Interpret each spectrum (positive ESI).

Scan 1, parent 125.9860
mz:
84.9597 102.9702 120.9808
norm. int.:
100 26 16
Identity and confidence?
Likely calcium adduct ion: CaC3H4NO2+. Estimated probability 0.65. RT = 3.9 min

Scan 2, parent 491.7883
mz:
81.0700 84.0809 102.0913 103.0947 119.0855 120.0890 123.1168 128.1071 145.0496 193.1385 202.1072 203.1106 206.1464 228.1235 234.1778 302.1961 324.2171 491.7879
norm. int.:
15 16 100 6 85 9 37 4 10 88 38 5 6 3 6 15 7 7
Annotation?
Low-mass fragments fit 145.0496 C6H9O4+, 123.1168 C9H15+, 119.0855 C9H11+, 102.0913 C5H12NO+, 84.0809 C5H10N+, 81.0700 C6H9+. Often a marker: 84.0809 (lysine or pipecolate immonium); isomers are possible. RT = 3.9 min

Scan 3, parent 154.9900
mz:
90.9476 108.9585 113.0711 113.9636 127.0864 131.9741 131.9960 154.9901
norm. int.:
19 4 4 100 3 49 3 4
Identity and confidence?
Reads as inorganic or metal-containing ion. Estimated probability 0.80. RT = 4.0 min

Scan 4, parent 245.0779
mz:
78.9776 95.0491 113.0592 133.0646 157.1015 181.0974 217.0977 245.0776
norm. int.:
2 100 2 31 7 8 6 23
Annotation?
Tentatively Diethyl phthalate, CCOC(=O)c1ccccc1C(=O)OCC or a related isomer (C12H14O4, [M+Na]+). This ion alone may not settle the call. Estimated probability 0.57. RT = 4.1 min.
Assigned peaks: 95.0491: C6H7O+; 133.0646: C9H9O+; 245.0776: C12H14NaO4+ precursor

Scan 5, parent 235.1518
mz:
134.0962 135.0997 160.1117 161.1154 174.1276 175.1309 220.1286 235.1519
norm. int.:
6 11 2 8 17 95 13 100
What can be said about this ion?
Ion formula C14H20NO2+; adduct and structure open. The selected precursor is its M+1 isotope peak. RT = 4.1 min

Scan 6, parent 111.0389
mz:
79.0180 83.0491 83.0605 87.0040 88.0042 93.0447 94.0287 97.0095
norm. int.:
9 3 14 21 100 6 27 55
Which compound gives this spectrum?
No confident match or formula. RT = 4.1 min

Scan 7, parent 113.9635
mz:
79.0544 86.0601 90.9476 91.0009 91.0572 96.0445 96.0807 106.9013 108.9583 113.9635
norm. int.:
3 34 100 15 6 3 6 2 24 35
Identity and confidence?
No annotation. RT = 4.1 min

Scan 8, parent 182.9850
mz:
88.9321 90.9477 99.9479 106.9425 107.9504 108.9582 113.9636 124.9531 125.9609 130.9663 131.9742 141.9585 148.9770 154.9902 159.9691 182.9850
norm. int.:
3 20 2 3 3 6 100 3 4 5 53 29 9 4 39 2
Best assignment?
Likely iron adduct ion: FeC5H7N2O2+. Estimated probability 0.91. RT = 4.2 min

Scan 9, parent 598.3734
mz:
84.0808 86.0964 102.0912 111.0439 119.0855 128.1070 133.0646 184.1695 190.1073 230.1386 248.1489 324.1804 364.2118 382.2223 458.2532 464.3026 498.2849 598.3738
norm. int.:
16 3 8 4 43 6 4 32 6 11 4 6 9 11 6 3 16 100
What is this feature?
Tentative formulas, best first: C35H52NO7+ (score 0.78, explains 97%). Assuming C35H52NO7+: fragments: 498.2849 C29H40NO6+, 458.2532 C26H36NO6+, 382.2223 C20H32NO6+, 364.2118 C20H30NO5+, 324.1804 C17H26NO5+, 248.1489 C11H22NO5+, 230.1386 C11H20NO4+, 190.1073 C8H16NO4+, 184.1695 C11H22NO+, 133.0646 C9H9O+, 119.0855 C9H11+, 111.0439 C6H7O2+. RT = 4.2 min

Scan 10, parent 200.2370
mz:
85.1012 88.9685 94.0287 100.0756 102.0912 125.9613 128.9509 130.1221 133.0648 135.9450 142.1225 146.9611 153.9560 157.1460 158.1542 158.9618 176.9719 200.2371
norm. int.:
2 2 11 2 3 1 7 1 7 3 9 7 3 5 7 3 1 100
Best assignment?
Ion formula probably C13H30N+. This spectrum alone may not be enough to confirm it. RT = 4.2 min

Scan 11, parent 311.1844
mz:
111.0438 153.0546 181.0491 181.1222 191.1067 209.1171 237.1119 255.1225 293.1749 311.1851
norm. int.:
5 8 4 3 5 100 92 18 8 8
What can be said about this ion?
Ion C17H27O5+, likely [M+H]+ of C17H26O5; structure open. Estimated probability 0.83. RT = 4.2 min.
Assigned peaks: 111.0438: C6H7O2+; 153.0546: C8H9O3+; 181.0491: C9H9O4+; 191.1067: C12H15O2+; 209.1171: C12H17O3+; 237.1119: C13H17O4+; 255.1225: C13H19O5+; 293.1749: C17H25O4+; 311.1851: C17H27O5+ precursor

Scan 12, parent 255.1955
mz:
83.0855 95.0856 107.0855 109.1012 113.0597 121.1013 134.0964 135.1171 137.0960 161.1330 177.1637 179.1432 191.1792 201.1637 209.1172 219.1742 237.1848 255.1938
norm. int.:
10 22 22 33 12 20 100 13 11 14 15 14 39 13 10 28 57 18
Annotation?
Ion formula C15H27O3+; adduct and structure open. Estimated probability 1.00. RT = 4.2 min.
Assigned peaks: 83.0855: C6H11+; 95.0856: C7H11+; 107.0855: C8H11+; 109.1012: C8H13+; 113.0597: C6H9O2+; 121.1013: C9H13+; 135.1171: C10H15+; 137.0960: C9H13O+; 161.1330: C12H17+; 177.1637: C13H21+; 179.1432: C12H19O+; 191.1792: C14H23+; 201.1637: C15H21+; 219.1742: C15H23O+; 237.1848: C15H25O2+; 255.1938: C15H27O3+ precursor

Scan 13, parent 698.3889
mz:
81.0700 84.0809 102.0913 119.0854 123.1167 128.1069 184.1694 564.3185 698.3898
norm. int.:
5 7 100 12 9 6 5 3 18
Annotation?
Tentative formulas, best first: C39H56NO10+ (score 0.61, explains 100%). Assuming C39H56NO10+: assigned ions: 184.1694 C11H22NO+, 128.1069 C7H14NO+, 123.1167 C9H15+, 119.0854 C9H11+, 102.0913 C5H12NO+, 84.0809 C5H10N+, 81.0700 C6H9+. RT = 4.2 min

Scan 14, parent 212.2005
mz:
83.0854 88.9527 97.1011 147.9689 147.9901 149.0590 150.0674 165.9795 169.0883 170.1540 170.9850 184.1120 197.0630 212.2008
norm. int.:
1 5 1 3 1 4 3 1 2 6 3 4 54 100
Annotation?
Ion formula probably C13H26NO+. RT = 4.2 min

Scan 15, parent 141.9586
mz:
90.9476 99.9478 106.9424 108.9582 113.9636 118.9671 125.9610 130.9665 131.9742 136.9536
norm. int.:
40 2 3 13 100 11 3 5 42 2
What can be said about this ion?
Reads as inorganic or metal-containing ion. Estimated probability 0.80. RT = 4.3 min

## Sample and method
Source: Homo sapiens
Instrument: Q Exactive
Sample: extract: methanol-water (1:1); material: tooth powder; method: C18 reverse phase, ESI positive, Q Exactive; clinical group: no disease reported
Data set: phase2 1000 teeth
